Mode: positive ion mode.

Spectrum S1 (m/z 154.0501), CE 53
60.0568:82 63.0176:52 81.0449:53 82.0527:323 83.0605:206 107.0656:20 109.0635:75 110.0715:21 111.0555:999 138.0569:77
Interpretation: Best ion formula, uncertain: C7H8NO3+. Some main peaks are unassigned, so the spectrum may be mixed. It comes off at 11.3 min.

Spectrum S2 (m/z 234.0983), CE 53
68.0497:54[C4H6N+] 69.0337:54[C4H5O+] 70.0654:80[C4H8N+] 84.0446:91[C4H6NO+] 90.0551:42[C3H8NO2+] 130.0502:73[C5H8NO3+] 144.9933:71 152.0709:51[C8H10NO2+ (loss of CH6O4)] 153.0913:48 188.0926:92[C8H14NO4+ (loss of CH2O2)] 198.0766:47[C9H12NO4+ (loss of 2 H2O)] 216.0875:194[C9H14NO5+ (loss of H2O)] 216.1224:58 234.0987:999[C9H16NO6+ precursor]
Interpretation: Best ion formula, uncertain: C9H16NO6+. It comes off at 11.3 min.

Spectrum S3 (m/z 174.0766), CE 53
58.0654:690[C3H8N+] 70.0653:175[C4H8N+] 72.0810:109[C4H10N+] 82.0653:81[C5H8N+ (loss of C2H4O4)] 84.0446:94[C4H6NO+ (loss of C3H6O3)] 85.0286:80[C4H5O2+ (loss of C3H7NO2)] 88.0395:146[C3H6NO2+ (loss of C4H6O2)] 100.0758:140[C5H10NO+ (loss of C2H2O3)] 102.0552:151[C4H8NO2+ (loss of C3H4O2)] 114.0915:99 128.0709:999[C6H10NO2+ (loss of CH2O2)] 130.0502:107[C5H8NO3+ (loss of C2H4O)] 158.0453:92[C6H8NO4+ (loss of CH4)] 174.0770:138[C7H12NO4+ precursor]
Interpretation: Likely formula C7H11NO4 ([M+H]+, ion C7H12NO4+). The spectrum may be mixed. It comes off at 11.4 min.

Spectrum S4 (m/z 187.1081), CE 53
60.0810:54[C3H10N+] 68.0497:36 70.0653:674[C4H8N+] 74.0714:37 82.0653:154[C5H8N+] 95.0605:41[C5H7N2+ (loss of C3H8O3)] 100.0758:221[C5H10NO+ (loss of C3H5NO2)] 104.1071:264[C5H14NO+ (loss of C3HNO2)] 109.0763:32 114.0664:64 128.0708:999[C6H10NO2+ (loss of C2H5NO)] 142.0865:432[C7H12NO2+ (loss of CH3NO)] 168.1023:40 187.1076:179[C8H15N2O3+ precursor]
Interpretation: [M+H]+ of C8H14N2O3; best candidate, uncertain: 1-(3-amino-3-oxopropyl)pyrrolidine-2-carboxylic acid, NC(=O)CCN1CCCC1C(=O)O. Likely class: Carboxylic acids and derivatives. It comes off at 11.3 min.
Structure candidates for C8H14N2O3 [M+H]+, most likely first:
  1-(3-amino-3-oxopropyl)pyrrolidine-2-carboxylic acid, NC(=O)CCN1CCCC1C(=O)O: 0.65
  none of these: 0.35

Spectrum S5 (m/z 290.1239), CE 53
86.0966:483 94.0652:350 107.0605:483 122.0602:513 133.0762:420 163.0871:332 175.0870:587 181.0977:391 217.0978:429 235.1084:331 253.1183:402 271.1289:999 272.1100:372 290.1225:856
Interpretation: Composition C12H20NO7+; not identified further. This ion alone may not settle the call. The spectrum may be mixed. It comes off at 11.5 min.

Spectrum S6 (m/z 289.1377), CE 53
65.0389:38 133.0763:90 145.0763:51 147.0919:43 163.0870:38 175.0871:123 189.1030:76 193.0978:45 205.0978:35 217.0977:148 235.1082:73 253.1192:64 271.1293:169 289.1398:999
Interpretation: By mass alone: 147.0919 C9H11N2+, 145.0763 C9H9N2+, 133.0763 C8H9N2+, 65.0389 C5H5+. It comes off at 11.3 min.

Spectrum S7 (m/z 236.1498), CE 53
58.0654:187[C3H8N+] 59.0733:33 60.0811:36[C3H10N+] 70.0653:33[C4H8N+] 75.0442:34[C3H7O2+] 81.0336:37[C5H5O+] 87.0441:33[C4H7O2+] 92.0493:33[C6H6N+] 132.0810:42[C9H10N+] 170.0603:33 186.0557:51 204.0660:158 218.1033:61 236.1492:999[C10H22NO5+ precursor]
Interpretation: Best ion formula, uncertain: C10H22NO5+. The call may need more than this one scan. The spectrum may be mixed. It comes off at 11.4 min.
Structure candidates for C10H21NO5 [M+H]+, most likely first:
  C[N+](C)(C)C(CCOCC(O)CO)C(=O)[O-]: 0.53
  none of these: 0.47

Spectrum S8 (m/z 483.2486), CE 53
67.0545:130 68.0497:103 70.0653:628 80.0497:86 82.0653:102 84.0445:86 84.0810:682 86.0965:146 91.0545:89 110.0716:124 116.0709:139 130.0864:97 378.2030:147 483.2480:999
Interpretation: By mass alone: 130.0864 C6H12NO2+, 116.0709 C5H10NO2+, 110.0716 C5H8N3+, 91.0545 C7H7+, 86.0965 C5H12N+, 84.0810 C5H10N+, 84.0445 C4H6NO+, 82.0653 C5H8N+, 80.0497 C5H6N+, 70.0653 C4H8N+, 68.0497 C4H6N+, 67.0545 C5H7+. Possible markers: 110.0716 (histidine immonium), 86.0965 (leucine or isoleucine immonium), 84.0810 (lysine or pipecolate immonium). It comes off at 11.4 min.

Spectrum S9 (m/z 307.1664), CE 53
58.0655:185[C3H8N+] 68.0497:60[C4H6N+] 69.0338:66[C4H5O+] 70.0654:143[C4H8N+] 80.0497:58[C5H6N+] 81.0337:246[C5H5O+] 84.0810:272[C5H10N+] 127.0393:89[C6H7O3+] 144.0660:91[C6H10NO3+] 242.1026:66 261.1604:223[C15H21N2O2+ (loss of CH2O2)] 272.1136:155 290.1242:514 307.1658:999[C16H23N2O4+ precursor]
Interpretation: Best ion formula, uncertain: C16H23N2O4+. The call may need more than this one scan. It comes off at 11.4 min.

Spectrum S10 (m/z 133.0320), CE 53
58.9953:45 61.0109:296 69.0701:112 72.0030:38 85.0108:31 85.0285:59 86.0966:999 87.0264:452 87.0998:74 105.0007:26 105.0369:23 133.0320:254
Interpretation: Mass differences fit CH2O2 to 87.0264. By mass alone: 85.0285 C4H5O2+, 69.0701 C5H9+. It comes off at 11.3 min.

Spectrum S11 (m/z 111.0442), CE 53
55.0545:107[C4H7+ (loss of C2O2)] 65.0388:230[C5H5+ (loss of CH2O2)] 67.0293:61 69.0337:168[C4H5O+ (loss of C2H2O)] 69.0449:123 82.0416:69 82.0527:261 83.0493:999[C5H7O+ (loss of CO)] 83.0603:200 84.0526:56 94.0401:77 95.0241:519 95.0605:157 111.0443:329[C6H7O2+ precursor]
Interpretation: Best ion formula, uncertain: C6H7O2+. The call may need more than this one scan. It comes off at 11.4 min.
Structure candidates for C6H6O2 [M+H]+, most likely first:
  2-Furanacetaldehyde, O=CCc1ccco1: 0.28
  Hydroquinone, Oc1ccc(O)cc1: 0.04
  Resorcinol, Oc1cccc(O)c1: 0.03
  none of these: 0.65

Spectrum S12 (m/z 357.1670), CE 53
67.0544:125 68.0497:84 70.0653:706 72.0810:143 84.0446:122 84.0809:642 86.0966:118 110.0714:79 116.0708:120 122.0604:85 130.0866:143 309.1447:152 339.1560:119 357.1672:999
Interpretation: Formula candidates: C16H25N2O7+ (85% of fragment height); C17H29N2O2S2+ (83% of fragment height). The first would be C16H24N2O7 as [M+H]+. Under C16H25N2O7+: assigned ions: 339.1560 C16H23N2O6+, 309.1447 C15H21N2O5+, 130.0866 C6H12NO2+, 122.0604 C7H8NO+, 116.0708 C5H10NO2+, 86.0966 C5H12N+, 84.0809 C5H10N+, 84.0446 C4H6NO+, 72.0810 C4H10N+, 70.0653 C4H8N+, 68.0497 C4H6N+, 67.0544 C5H7+. The spectrum may be mixed. It comes off at 11.3 min.

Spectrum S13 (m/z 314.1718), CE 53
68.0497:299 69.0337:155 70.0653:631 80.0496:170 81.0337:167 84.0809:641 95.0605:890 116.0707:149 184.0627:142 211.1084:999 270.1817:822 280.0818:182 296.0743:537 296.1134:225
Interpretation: Mass differences fit CO2 to 270.1817. By mass alone: 116.0707 C5H10NO2+, 95.0605 C5H7N2+, 84.0809 C5H10N+, 81.0337 C5H5O+, 80.0496 C5H6N+, 70.0653 C4H8N+, 69.0337 C4H5O+, 68.0497 C4H6N+. Possible markers: 84.0809 (lysine or pipecolate immonium), 70.0653 (proline immonium). Formula candidates: C14H24N3O5+ (78% of fragment height). The spectrum may be mixed. It comes off at 11.4 min.

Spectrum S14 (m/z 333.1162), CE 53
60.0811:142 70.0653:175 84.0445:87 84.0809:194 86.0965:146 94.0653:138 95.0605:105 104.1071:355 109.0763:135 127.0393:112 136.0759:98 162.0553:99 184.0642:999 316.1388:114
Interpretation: By mass alone: 136.0759 C8H10NO+, 127.0393 C6H7O3+, 109.0763 C6H9N2+, 104.1071 C5H14NO+, 95.0605 C5H7N2+, 94.0653 C6H8N+, 86.0965 C5H12N+, 84.0809 C5H10N+, 84.0445 C4H6NO+, 70.0653 C4H8N+, 60.0811 C3H10N+. Possible markers: 104.1071 (choline), 84.0809 (lysine or pipecolate immonium), 70.0653 (proline immonium). The spectrum may be mixed. It comes off at 11.3 min.

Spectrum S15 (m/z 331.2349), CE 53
68.0497:137[C4H6N+] 70.0653:923[C4H8N+] 72.0810:163[C4H10N+] 84.0446:191[C4H6NO+] 84.0809:999[C5H10N+] 86.0966:586[C5H12N+] 116.0708:257[C5H10NO2+] 129.1025:270[C6H13N2O+] 130.0866:309[C6H12NO2+] 147.1131:419[C6H15N2O2+] 157.1339:221[C8H17N2O+] 226.1193:205 313.1462:140 331.2328:519[C15H31N4O4+ precursor]
Interpretation: Best ion formula, uncertain: C15H31N4O4+. The spectrum may be mixed. It comes off at 11.4 min.
Structure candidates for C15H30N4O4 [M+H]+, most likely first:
  alanylisoleucyllysine, CCC(C)C(NC(=O)C(C)N)C(=O)NC(CCCCN)C(=O)O: 0.15
  isoleucylalanyllysine, CCC(C)C(N)C(=O)NC(C)C(=O)NC(CCCCN)C(=O)O: 0.14
  leucylalanyllysine, CC(C)CC(N)C(=O)NC(C)C(=O)NC(CCCCN)C(=O)O: 0.05
  alanylleucyllysine, CC(C)CC(NC(=O)C(C)N)C(=O)NC(CCCCN)C(=O)O: 0.05
  none of these: 0.61

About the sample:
Source given for the study: Mus musculus
Mass spectrometer: Thermo Q Exactive Orbitrap
Study design: Germ-free NOD mice were colonized with stool microbiota from human trial participants who did or did not respond to short-chain fatty acid biotherapy. Stool metabolomes of the pups were compared between mice receiving responder and non-responder microbiota.
This injection: chromatography: HILIC; Merck SeQuant ZIC-pHILIC (150 x 2.1mm,5um); material: Feces
Dataset: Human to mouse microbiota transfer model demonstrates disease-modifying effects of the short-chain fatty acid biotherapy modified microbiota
